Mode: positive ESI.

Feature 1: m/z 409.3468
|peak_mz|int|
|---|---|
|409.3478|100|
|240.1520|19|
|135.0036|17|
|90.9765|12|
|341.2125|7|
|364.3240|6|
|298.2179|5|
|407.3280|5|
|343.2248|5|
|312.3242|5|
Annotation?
Best ion formula, uncertain: C24H50NaOS+. This ion alone may not settle the call. Retention 39.6 min.

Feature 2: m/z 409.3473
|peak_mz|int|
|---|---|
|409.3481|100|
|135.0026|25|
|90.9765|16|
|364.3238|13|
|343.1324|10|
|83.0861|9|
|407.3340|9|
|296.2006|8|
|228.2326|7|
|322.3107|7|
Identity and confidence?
Fragments with one fitting formula: 83.0861 C6H11+. Retention 39.7 min.

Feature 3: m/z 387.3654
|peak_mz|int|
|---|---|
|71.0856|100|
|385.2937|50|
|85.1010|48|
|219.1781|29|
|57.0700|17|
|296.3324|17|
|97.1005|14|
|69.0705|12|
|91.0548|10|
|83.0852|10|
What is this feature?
Likely formula C24H50OS ([M+H]+, ion C24H51OS+). Retention 39.7 min.
Candidates for C24H50OS [M+H]+, with the chance of each: 1-dodecylsulfinyldodecane, CCCCCCCCCCCCS(=O)CCCCCCCCCCCC (30%); 5-dodecan-5-ylsulfinyldodecane, CCCCCCCC(CCCC)S(=O)C(CCCC)CCCCCCC (6%); not listed (64%)

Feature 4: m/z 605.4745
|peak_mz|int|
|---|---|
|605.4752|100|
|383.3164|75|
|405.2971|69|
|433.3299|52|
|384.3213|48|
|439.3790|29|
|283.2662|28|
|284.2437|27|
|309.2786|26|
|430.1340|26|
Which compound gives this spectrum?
Likely formula C35H66O6 ([M+Na]+, ion C35H66NaO6+). Retention 39.7 min.

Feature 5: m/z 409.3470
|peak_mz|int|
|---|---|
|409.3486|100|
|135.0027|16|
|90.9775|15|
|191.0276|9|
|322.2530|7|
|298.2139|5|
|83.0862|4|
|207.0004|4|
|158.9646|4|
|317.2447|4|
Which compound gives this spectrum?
Best ion formula, uncertain: C24H50NaOS+. This ion alone may not settle the call. Retention 39.7 min.

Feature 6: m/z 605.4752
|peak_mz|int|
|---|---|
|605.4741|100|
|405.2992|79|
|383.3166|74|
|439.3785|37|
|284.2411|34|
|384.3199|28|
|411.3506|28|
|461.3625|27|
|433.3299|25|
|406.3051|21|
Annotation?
Best ion formula, uncertain: C35H66NaO6+. Retention 39.7 min.

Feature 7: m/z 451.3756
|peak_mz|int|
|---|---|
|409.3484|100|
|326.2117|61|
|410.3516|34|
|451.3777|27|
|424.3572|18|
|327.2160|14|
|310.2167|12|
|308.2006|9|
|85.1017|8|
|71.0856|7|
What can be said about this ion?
Fragments with one fitting formula: 85.1017 C6H13+, 71.0856 C5H11+. Retention 39.7 min.

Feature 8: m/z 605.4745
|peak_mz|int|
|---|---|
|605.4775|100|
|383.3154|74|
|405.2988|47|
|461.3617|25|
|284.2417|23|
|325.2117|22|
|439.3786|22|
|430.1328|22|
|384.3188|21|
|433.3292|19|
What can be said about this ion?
Likely formula C35H66O6 ([M+Na]+, ion C35H66NaO6+). Likely class: Glycerolipids. Retention 39.8 min.

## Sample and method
Organism or sample type: Pseudomonas protegens
Instrument: maXis
Study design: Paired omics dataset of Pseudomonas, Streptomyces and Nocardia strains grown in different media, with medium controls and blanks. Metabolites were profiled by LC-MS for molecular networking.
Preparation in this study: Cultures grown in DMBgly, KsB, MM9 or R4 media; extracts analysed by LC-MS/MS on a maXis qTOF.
Medium: DMBgly
Strain: Pf5
Title: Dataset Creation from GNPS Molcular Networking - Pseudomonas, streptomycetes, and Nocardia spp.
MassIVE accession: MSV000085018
